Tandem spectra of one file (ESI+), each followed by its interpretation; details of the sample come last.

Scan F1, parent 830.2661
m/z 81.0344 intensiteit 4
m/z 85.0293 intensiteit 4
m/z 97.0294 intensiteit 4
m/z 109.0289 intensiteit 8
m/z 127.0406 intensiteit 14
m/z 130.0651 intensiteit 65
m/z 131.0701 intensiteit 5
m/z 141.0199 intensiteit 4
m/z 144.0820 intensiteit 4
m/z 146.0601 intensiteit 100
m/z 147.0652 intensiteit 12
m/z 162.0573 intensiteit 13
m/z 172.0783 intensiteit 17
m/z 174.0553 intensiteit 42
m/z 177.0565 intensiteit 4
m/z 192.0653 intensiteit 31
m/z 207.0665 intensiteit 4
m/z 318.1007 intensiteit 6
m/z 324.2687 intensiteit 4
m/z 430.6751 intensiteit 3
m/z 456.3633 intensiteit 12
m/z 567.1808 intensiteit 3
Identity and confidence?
By mass alone: 130.0651 C9H8N+, 109.0289 C6H5O2+. Possible markers: 130.0651 (indole methylene). RT = 229 s

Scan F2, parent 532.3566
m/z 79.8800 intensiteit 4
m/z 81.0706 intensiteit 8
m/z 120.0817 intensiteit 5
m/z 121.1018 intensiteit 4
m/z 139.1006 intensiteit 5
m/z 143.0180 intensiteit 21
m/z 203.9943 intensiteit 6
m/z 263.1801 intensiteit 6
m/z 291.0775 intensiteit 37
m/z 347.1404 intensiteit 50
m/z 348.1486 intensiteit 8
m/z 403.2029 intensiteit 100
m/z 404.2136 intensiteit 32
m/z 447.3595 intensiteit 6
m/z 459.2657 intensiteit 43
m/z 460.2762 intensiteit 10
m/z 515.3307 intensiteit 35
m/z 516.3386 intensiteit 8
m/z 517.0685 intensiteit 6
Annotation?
Losses from the precursor: NH3 to 515.3307. By mass alone: 81.0706 C6H9+. RT = 354 s

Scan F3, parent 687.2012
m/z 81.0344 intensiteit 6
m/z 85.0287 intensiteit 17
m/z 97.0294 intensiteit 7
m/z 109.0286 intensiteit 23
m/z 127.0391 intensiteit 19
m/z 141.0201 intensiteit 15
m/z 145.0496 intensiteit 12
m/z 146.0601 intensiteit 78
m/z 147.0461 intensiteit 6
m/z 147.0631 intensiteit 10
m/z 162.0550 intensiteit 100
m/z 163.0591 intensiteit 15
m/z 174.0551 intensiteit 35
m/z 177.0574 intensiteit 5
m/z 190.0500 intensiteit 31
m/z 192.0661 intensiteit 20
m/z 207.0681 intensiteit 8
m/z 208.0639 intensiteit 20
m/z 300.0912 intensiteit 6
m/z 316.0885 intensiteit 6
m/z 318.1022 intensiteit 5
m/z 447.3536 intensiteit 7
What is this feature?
By mass alone: 97.0294 C5H5O2+, 85.0287 C4H5O2+, 81.0344 C5H5O+. RT = 183 s

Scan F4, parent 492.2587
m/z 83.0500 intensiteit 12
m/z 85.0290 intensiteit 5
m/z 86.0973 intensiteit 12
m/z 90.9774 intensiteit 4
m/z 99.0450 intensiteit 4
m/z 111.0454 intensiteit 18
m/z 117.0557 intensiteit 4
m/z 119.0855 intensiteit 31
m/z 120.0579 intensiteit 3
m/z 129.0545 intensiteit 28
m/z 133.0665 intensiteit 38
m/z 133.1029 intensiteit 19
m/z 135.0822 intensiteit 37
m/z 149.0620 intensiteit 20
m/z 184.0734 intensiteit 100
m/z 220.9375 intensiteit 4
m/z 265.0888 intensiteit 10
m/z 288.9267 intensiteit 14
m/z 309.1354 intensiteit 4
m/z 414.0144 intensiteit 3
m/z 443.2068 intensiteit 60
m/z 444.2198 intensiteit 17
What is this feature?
By mass alone: 119.0855 C9H11+, 86.0973 C5H12N+, 85.0290 C4H5O2+, 83.0500 C5H7O+. RT = 279 s

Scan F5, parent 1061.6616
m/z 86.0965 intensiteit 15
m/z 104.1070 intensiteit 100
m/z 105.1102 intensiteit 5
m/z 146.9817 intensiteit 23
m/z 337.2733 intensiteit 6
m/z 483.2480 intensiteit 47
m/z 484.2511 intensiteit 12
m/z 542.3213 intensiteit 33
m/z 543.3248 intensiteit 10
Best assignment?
A weak lead: LPC 18:2, C26H50NO7P, [2M+Na]+. This ion alone may not settle the call. Estimated probability 0.69. RT = 301 s.
Peak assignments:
86.0965 = C5H12N+
104.1070 = C5H14NO+
146.9817 = C2H5NaO4P+

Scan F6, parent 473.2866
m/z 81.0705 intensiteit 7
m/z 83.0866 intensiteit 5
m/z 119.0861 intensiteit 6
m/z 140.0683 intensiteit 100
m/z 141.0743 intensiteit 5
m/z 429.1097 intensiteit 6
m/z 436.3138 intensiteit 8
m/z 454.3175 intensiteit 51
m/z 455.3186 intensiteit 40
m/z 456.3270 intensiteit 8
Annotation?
By mass alone: 119.0861 C9H11+, 81.0705 C6H9+. RT = 270 s

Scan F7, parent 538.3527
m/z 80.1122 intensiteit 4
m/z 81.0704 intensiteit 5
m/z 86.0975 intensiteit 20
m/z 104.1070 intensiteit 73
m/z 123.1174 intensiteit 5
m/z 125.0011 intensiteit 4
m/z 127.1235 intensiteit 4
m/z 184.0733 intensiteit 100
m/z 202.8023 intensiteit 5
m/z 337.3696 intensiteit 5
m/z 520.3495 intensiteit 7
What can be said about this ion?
Probably LPC 18:1;O, C26H52NO8P, as [M+H]+. Estimated probability 0.90. RT = 263 s.
Peak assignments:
81.0704 = C6H9+
86.0975 = C5H12N+
104.1070 = C5H14NO+
123.1174 = C9H15+
184.0733 = C5H15NO4P+

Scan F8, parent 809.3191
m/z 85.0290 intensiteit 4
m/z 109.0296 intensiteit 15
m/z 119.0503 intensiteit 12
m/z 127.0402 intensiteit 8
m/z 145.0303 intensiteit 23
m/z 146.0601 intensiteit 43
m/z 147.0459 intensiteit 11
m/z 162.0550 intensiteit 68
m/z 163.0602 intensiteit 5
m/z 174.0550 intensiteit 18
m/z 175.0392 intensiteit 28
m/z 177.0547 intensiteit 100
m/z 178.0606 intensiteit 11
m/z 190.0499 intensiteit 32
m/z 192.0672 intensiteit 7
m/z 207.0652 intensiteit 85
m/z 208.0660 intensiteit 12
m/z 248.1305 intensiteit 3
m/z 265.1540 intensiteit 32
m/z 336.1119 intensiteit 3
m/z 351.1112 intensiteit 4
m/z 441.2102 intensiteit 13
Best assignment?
Ion formula probably C41H49N2O15+. A better scan would help confirm this. Estimated probability 0.69. RT = 203 s.
Peak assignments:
109.0296 = C6H5O2+
119.0503 = C8H7O+
146.0601 = C9H8NO+
162.0550 = C9H8NO2+
174.0550 = C10H8NO2+
175.0392 = C10H7O3+
177.0547 = C10H9O3+
190.0499 = C10H8NO3+
207.0652 = C11H11O4+
265.1540 = C14H21N2O3+

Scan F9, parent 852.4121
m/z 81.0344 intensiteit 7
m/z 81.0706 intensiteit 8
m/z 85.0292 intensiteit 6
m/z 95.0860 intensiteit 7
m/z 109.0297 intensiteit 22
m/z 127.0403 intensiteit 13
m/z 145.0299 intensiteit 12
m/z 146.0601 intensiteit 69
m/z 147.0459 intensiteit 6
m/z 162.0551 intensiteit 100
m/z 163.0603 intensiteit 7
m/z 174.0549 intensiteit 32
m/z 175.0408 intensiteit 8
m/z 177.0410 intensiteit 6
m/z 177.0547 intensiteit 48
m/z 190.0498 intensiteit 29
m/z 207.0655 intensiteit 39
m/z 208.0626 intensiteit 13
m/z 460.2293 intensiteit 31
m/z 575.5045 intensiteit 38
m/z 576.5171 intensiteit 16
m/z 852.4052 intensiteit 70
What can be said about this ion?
By mass alone: 95.0860 C7H11+, 85.0292 C4H5O2+, 81.0706 C6H9+, 81.0344 C5H5O+. RT = 207 s

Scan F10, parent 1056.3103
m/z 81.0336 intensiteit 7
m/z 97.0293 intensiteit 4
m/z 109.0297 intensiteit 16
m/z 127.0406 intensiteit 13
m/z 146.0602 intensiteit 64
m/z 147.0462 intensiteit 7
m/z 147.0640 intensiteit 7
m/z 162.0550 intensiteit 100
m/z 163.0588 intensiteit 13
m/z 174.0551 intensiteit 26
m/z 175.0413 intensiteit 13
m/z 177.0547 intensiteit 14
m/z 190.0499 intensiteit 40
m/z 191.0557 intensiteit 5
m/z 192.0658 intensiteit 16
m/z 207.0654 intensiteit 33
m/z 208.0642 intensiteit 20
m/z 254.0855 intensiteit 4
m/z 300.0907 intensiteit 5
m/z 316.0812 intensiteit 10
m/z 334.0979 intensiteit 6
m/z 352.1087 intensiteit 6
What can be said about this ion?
Ion C48H54N3O24+, likely [2M+NH4]+ of C24H25NO12; structure open. This ion alone may not settle the call. Estimated probability 0.74. RT = 193 s.
Peak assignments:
81.0336 = C5H5O+
127.0406 = C9H5N+•
146.0602 = C9H8NO+
162.0550 = C9H8NO2+
174.0551 = C10H8NO2+
177.0547 = C10H9O3+
190.0499 = C10H8NO3+
192.0658 = C10H10NO3+
207.0654 = C11H11O4+
208.0642 = C13H8N2O+•
254.0855 = C8H16NO8+
300.0907 = C9H18NO10+
316.0812 = C16H14NO6+

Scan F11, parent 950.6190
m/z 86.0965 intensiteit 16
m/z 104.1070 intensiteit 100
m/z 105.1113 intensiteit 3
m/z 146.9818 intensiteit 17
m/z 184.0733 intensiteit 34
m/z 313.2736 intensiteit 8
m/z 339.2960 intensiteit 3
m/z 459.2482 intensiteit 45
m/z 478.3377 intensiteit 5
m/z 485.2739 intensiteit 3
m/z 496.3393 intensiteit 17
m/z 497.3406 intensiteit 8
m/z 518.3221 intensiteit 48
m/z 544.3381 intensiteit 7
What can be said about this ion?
By mass alone: 104.1070 C5H14NO+, 86.0965 C5H12N+. Possible markers: 104.1070 (choline). RT = 309 s

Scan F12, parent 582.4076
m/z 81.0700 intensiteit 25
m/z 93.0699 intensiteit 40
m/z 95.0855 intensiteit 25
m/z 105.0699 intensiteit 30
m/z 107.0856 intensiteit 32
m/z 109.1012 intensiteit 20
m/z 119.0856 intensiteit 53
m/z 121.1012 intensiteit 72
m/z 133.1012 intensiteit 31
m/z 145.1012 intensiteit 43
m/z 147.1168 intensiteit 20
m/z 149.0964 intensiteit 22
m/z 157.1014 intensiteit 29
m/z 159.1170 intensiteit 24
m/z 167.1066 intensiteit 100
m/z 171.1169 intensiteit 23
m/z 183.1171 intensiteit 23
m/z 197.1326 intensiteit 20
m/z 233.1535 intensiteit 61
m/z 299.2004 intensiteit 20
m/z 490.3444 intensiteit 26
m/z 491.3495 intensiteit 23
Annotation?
By mass alone: 171.1169 C13H15+, 159.1170 C12H15+, 157.1014 C12H13+, 147.1168 C11H15+, 145.1012 C11H13+, 133.1012 C10H13+, 121.1012 C9H13+, 119.0856 C9H11+, 109.1012 C8H13+, 107.0856 C8H11+, 105.0699 C8H9+, 95.0855 C7H11+, 93.0699 C7H9+, 81.0700 C6H9+. RT = 365 s

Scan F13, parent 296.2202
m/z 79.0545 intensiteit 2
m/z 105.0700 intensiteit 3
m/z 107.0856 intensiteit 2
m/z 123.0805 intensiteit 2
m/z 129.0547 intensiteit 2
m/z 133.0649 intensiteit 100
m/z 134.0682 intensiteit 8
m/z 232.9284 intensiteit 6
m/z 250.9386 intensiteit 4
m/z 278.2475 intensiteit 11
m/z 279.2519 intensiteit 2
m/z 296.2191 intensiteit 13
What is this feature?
Ranked ion formulas (unconfirmed): C17H30NO3+, score 0.09. RT = 275 s

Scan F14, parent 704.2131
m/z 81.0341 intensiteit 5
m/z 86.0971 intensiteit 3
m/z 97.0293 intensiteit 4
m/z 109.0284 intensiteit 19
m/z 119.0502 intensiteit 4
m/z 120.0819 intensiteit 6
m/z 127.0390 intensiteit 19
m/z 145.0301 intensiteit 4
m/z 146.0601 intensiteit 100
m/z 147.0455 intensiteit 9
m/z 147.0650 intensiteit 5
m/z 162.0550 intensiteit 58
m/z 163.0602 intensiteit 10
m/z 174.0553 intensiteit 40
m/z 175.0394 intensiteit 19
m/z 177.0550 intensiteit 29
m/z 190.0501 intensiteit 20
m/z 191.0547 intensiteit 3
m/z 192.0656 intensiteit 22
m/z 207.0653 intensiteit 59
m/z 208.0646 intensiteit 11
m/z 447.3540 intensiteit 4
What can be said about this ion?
By mass alone: 120.0819 C8H10N+, 81.0341 C5H5O+. RT = 208 s

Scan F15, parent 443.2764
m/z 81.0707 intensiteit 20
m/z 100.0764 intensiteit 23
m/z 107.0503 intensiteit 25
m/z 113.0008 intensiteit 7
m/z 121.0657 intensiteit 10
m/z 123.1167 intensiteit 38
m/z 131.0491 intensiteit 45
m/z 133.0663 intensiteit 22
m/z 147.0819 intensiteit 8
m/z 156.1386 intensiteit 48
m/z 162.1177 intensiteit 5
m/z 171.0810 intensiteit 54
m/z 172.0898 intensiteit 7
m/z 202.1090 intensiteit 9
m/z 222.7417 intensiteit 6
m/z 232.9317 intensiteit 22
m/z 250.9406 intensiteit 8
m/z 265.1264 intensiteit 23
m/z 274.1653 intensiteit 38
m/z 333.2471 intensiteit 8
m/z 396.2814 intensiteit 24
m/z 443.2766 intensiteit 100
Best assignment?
By mass alone: 123.1167 C9H15+, 121.0657 C8H9O+, 107.0503 C7H7O+, 100.0764 C5H10NO+, 81.0707 C6H9+. RT = 253 s

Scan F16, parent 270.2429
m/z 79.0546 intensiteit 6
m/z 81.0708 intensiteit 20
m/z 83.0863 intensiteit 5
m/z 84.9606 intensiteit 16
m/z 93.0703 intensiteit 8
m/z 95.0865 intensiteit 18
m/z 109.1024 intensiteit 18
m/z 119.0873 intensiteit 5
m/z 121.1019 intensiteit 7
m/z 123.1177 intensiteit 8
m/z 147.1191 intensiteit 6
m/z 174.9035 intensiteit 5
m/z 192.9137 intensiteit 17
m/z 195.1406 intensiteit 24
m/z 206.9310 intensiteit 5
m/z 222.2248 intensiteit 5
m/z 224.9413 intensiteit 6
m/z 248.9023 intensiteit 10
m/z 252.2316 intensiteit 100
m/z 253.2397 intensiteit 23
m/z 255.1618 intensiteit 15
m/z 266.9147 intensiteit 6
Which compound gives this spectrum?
Ion C16H32NO2+, likely [M+H]+ of C16H31NO2; structure open. Estimated probability 0.76. RT = 259 s.
Peak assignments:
79.0546 = C6H7+
81.0708 = C6H9+
83.0863 = C6H11+
93.0703 = C7H9+
95.0865 = C7H11+
109.1024 = C8H13+
121.1019 = C9H13+
123.1177 = C9H15+
252.2316 = C16H30NO+ loss of H2O

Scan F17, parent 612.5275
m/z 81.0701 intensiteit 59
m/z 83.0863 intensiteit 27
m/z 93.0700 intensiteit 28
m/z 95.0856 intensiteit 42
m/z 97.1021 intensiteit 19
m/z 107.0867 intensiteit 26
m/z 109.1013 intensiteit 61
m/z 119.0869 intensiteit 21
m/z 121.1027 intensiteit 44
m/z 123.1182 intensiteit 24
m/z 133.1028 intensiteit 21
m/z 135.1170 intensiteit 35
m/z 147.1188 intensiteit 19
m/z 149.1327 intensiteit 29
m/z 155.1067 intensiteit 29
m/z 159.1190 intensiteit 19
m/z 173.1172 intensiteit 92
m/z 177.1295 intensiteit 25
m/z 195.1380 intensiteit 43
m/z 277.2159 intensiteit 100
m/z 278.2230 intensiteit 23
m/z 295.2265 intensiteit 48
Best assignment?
By mass alone: 149.1327 C11H17+, 135.1170 C10H15+, 109.1013 C8H13+, 107.0867 C8H11+, 97.1021 C7H13+, 95.0856 C7H11+, 93.0700 C7H9+, 83.0863 C6H11+, 81.0701 C6H9+. RT = 376 s

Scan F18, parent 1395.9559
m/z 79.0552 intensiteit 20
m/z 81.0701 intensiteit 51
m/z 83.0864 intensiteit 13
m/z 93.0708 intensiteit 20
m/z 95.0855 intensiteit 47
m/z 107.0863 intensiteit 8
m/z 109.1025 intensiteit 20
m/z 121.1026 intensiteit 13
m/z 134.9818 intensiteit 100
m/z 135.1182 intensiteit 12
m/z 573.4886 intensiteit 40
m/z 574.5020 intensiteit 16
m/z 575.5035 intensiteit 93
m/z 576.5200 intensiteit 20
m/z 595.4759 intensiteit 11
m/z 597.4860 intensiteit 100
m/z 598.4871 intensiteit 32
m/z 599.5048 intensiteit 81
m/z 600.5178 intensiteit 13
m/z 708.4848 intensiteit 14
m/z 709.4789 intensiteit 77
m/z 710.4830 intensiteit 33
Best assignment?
Composition C76H142NaO16P2+; not identified further. This ion alone may not settle the call. Some main peaks are unassigned, so the spectrum may be mixed. RT = 418 s

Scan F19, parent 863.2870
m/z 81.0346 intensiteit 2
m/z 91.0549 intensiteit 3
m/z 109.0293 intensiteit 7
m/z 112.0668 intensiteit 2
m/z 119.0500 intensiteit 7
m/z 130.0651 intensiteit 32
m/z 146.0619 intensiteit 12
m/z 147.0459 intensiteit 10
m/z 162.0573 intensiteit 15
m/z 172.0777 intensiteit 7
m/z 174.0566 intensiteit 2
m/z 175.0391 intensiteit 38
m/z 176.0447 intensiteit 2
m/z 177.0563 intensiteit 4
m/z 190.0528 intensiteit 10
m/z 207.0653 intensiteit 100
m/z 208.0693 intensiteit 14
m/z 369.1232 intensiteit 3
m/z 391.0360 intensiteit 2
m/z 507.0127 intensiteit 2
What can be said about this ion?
By mass alone: 130.0651 C9H8N+, 109.0293 C6H5O2+. Possible markers: 130.0651 (indole methylene). RT = 227 s

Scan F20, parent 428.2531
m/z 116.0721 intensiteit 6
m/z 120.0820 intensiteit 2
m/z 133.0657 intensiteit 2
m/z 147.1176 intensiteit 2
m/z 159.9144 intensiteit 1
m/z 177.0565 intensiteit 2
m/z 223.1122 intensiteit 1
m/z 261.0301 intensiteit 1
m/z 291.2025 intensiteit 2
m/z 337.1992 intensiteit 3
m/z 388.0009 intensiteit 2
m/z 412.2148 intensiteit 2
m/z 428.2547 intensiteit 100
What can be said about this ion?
Ion C22H35N3NaO4+, likely [M+Na]+ of C22H35N3O4; structure open. This ion alone may not settle the call. Estimated probability 0.86. RT = 209 s.
Peak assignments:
120.0820 = C8H10N+
133.0657 = C9H9O+
147.1176 = C11H15+
177.0565 = C13H7N+•
223.1122 = C16H15O+
291.2025 = C15H28N2NaO2+
428.2547 = precursor

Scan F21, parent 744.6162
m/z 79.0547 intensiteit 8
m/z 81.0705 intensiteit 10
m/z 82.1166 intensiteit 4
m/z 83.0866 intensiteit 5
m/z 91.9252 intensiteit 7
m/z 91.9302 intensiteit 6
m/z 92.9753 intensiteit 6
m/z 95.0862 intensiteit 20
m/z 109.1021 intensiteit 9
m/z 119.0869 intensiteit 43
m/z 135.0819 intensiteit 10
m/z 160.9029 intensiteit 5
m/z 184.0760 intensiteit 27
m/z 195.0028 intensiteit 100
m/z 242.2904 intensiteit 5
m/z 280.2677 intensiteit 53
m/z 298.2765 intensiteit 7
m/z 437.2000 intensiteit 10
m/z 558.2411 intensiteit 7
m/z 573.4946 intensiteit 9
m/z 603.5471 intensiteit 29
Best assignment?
By mass alone: 109.1021 C8H13+, 95.0862 C7H11+, 81.0705 C6H9+, 79.0547 C6H7+. RT = 291 s

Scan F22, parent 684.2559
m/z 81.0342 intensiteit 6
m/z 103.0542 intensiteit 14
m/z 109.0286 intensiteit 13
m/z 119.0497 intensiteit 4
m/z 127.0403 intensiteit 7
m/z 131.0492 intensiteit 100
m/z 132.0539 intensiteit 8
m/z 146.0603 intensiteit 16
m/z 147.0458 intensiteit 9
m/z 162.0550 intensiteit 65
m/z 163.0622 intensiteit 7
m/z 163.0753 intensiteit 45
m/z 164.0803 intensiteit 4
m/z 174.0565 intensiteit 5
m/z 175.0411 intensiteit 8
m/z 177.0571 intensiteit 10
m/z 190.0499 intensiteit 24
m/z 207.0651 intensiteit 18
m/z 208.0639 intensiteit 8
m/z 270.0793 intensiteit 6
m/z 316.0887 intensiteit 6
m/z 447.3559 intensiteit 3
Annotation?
By mass alone: 103.0542 C8H7+, 81.0342 C5H5O+. RT = 186 s

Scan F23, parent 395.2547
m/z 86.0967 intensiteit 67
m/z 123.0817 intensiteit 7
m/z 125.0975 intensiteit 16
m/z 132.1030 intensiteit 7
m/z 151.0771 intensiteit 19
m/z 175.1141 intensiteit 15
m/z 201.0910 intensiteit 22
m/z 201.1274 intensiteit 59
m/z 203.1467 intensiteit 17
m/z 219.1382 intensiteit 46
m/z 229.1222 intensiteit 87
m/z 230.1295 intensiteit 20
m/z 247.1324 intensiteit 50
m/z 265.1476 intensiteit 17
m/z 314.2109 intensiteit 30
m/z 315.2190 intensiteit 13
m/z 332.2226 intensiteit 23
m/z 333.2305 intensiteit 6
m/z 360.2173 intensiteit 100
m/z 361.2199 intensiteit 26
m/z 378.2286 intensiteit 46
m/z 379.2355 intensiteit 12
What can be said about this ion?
Ion formula probably C21H35N2O5+. Estimated probability 0.66. RT = 214 s.
Peak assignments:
86.0967 = C5H12N+
132.1030 = C6H14NO2+
201.0910 = C13H13O2+
201.1274 = C14H17O+
219.1382 = C14H19O2+
230.1295 = C15H18O2+•
247.1324 = C15H19O3+
265.1476 = C18H19NO+•
314.2109 = C20H28NO2+ loss of CH7NO3
332.2226 = C20H30NO3+ loss of CH5NO2
360.2173 = C21H30NO4+ loss of H2O + NH3
378.2286 = C21H32NO5+ loss of NH3
379.2355 = C21H33NO5+•

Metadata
Organism: Zea mays
MS platform: Q-Exactive
Preparation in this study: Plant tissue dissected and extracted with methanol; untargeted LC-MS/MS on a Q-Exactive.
Treatment: untreated control
Extract: methanol
Material: corn plant tissue
Study: Corn-Bacillus Interaction V
